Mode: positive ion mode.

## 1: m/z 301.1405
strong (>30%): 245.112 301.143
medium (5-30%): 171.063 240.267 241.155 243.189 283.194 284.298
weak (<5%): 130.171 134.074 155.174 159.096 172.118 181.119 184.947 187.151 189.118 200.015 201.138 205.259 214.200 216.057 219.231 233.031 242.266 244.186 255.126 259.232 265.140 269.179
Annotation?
Best ion formula, uncertain: C16H22NaO4+. tR 26.0 min.

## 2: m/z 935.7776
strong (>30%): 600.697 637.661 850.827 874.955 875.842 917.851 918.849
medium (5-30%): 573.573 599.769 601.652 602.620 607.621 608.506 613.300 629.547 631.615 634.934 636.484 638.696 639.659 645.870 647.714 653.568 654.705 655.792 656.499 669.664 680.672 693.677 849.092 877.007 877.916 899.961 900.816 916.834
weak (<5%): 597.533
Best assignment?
Best ion formula, uncertain: C59H103N2O6+. Another ion of the same compound would help confirm this. tR 26.3 min.

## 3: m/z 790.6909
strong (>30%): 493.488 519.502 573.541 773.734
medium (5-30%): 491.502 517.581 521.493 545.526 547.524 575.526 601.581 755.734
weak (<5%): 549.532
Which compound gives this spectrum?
Ion formula C49H92NO6+; adduct and structure open. A better scan would help confirm this. tR 25.9 min.

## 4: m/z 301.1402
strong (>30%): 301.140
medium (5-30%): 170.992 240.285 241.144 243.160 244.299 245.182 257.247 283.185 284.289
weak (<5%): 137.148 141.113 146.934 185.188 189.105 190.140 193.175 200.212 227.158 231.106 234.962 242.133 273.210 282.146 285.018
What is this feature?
Best ion formula, uncertain: C16H22NaO4+. A better scan would help confirm this. tR 26.4 min.

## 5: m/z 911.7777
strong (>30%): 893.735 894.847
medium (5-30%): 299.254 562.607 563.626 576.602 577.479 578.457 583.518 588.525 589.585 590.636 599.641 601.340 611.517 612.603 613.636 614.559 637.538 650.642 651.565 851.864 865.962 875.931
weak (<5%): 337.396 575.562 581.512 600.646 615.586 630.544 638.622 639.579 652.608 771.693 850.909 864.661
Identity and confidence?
Best ion formula, uncertain: C57H103N2O6+. Another ion of the same compound would help confirm this. tR 26.7 min.

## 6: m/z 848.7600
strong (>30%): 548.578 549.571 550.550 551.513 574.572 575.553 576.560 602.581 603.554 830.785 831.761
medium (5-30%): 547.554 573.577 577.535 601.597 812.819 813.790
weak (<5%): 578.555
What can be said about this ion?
Best ion formula, uncertain: C53H100NO6+. What was isolated is the M+2 isotope of that ion. tR 27.0 min.

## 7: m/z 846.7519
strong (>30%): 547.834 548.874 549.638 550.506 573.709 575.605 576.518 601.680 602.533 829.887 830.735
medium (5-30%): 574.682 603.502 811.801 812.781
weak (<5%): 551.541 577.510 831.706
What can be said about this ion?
Best ion formula, uncertain: C53H100NO6+. tR 27.0 min.

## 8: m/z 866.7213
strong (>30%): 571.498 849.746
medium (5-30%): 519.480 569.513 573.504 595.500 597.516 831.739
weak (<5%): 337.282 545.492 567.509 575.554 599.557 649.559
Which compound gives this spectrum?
Ion formula C55H96NO6+; adduct and structure open. A better scan would help confirm this. tR 25.8 min.

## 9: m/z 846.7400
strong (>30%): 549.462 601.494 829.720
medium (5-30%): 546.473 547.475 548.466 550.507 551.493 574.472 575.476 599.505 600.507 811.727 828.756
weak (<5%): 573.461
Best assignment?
Best ion formula, uncertain: C53H98NO6+. What was isolated is the M+2 isotope of that ion. (p = 0.71). tR 26.6 min.

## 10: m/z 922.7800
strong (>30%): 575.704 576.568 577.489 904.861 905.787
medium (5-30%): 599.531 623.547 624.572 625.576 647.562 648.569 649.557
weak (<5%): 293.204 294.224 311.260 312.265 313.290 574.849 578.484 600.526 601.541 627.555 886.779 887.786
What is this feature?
Ion formula C59H104NO6+; adduct and structure open. A better scan would help confirm this. tR 26.8 min.

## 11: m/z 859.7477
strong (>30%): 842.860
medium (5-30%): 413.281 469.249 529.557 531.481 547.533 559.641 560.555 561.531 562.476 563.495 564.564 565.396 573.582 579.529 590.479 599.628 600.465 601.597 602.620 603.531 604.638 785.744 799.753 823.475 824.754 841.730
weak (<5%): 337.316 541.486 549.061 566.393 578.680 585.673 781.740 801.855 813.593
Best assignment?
Best ion formula, uncertain: C53H99N2O6+. Another ion of the same compound would help confirm this. tR 26.5 min.

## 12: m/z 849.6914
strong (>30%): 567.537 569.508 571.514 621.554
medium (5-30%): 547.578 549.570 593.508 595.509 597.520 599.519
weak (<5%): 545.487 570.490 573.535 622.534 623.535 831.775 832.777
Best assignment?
Ion formula C53H94NaO6+; adduct and structure open. A better scan would help confirm this. tR 26.6 min.

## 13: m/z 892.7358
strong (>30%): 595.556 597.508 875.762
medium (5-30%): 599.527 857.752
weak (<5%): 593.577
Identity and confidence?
Best ion formula, uncertain: C57H98NO6+. A better scan would help confirm this. Some main peaks are unassigned, so the spectrum may be mixed. tR 25.8 min.

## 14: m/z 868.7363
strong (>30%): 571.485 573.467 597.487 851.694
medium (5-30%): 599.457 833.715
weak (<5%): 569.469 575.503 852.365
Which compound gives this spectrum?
Ion formula C55H98NO6+; adduct and structure open. A better scan would help confirm this. tR 26.1 min.

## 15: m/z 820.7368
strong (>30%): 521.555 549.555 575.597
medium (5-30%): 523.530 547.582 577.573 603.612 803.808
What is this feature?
Best ion formula, uncertain: C51H98NO6+. A better scan would help confirm this. (p = 0.69). tR 27.0 min.
Fragment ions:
547.582 C38H75O+

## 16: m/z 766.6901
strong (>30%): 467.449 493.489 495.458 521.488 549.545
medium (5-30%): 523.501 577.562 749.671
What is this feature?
Best ion formula, uncertain: C47H92NO6+. A better scan would help confirm this. tR 26.4 min.

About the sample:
Species: Homo sapiens
Acquired on: LTQ Velos ETD
Preparation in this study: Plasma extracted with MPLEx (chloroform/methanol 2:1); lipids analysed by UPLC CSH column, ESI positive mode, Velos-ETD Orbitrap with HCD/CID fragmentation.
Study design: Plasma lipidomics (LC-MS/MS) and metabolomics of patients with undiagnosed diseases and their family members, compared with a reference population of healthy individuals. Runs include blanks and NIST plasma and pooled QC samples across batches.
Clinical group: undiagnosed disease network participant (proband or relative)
Material: blood plasma
Method: LC-MS/MS lipidomics, positive mode
Dataset: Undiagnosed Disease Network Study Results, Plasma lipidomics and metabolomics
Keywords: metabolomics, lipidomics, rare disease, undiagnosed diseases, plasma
